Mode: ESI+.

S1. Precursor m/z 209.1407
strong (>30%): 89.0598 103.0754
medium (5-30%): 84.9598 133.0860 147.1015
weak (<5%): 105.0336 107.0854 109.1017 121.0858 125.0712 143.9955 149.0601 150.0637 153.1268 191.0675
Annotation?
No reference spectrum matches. No confident formula. Retention time: 85 s.

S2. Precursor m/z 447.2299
strong (>30%): 263.1060 [C10H19N2O4S+]
medium (5-30%): 86.0968 [C5H12N+] 166.0535 [C5H12NO3S+] 199.1072 [C9H15N2O3+] 229.1547 [C11H21N2O3+] 263.1342 447.2280 [precursor]
weak (<5%): 91.0575 130.0497 138.0546 154.0854 157.1335 [C8H17N2O+] 167.0581 351.1193 361.0273
Annotation?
Likely formula C19H34N4O6S ([M+H]+, ion C19H35N4O6S+). Class: Polypeptides. Retention time: 86 s.

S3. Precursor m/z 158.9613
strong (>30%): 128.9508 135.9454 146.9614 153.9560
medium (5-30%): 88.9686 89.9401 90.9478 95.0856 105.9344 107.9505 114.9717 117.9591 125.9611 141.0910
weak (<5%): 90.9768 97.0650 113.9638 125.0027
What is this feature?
Likely inorganic or metal-containing ion. Retention time: 87 s.

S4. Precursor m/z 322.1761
strong (>30%): 120.0808 [C8H10N+] 219.1495 [C13H19N2O+] 223.1080 [C11H15N2O3+ loss of C5H9NO]
medium (5-30%): 247.1441 [C14H19N2O2+ loss of C2H5NO2] 299.0909
weak (<5%): 84.9599 271.0952 317.1035 322.1749 [precursor]
What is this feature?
Likely Val-Phe-Gly, CC(C)C(N)C(=O)NC(Cc1ccccc1)C(=O)NCC(=O)O or a close isomer (C16H23N3O4, [M+H]+). Class: Polypeptides. Retention time: 89 s.
Candidates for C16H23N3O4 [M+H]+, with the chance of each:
- Val-Phe-Gly, CC(C)C(N)C(=O)NC(Cc1ccccc1)C(=O)NCC(=O)O (0.78)
- not listed (0.22)

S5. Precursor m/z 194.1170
strong (>30%): 135.0441 [C8H7O2+ loss of C3H9N] 194.1174 [precursor]
medium (5-30%): 135.0916 176.1185 177.1388
weak (<5%): 86.0968 107.0491 [C7H7O+ loss of C4H9NO] 141.9706 142.9788 170.9730 175.1186
What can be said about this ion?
The ion is C11H16NO2+. This scan alone may not settle the call. Retention time: 89 s.

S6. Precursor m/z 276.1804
strong (>30%): 186.1489 [C10H20NO2+ loss of C3H6O3]
medium (5-30%): 86.0967 [C5H12N+] 116.0342 [C4H6NO3+] 130.0862 [C6H12NO2+] 140.1433 [C9H18N+]
weak (<5%): 84.0448 111.0437 118.0964 120.0811 [C8H10N+] 129.1025 132.1021 172.0971 [C8H14NO3+] 172.1340 223.0242 229.9281 231.1134 235.1083 259.1084
Identity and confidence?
Best ion formula, uncertain: C13H26NO5+. Retention time: 90 s.

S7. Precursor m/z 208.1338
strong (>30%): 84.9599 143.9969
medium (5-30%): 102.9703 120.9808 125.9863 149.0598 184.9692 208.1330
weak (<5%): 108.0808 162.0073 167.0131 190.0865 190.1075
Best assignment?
Best ion formula, uncertain: C12H18NO2+. Some main peaks are unassigned, so the spectrum may be mixed. Retention time: 90 s.

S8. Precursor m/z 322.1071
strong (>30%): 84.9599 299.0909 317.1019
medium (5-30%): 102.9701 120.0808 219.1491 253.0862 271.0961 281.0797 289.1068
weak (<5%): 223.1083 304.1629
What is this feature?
Probably not a sample metabolite as such: calcium adduct ion, CaC13H20N3O4+. Retention time: 94 s.

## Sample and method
Organism or sample type: Amycolatopsis
Mass spectrometer: Q-Exactive
Study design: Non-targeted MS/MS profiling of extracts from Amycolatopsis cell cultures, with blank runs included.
Preparation in this study: Cell culture extracts analysed by LC-MS/MS on a Q-Exactive instrument.
Method: Q-Exactive LC-MS/MS
Material: cell culture extract
Data set: Amycolatopsis Extracts
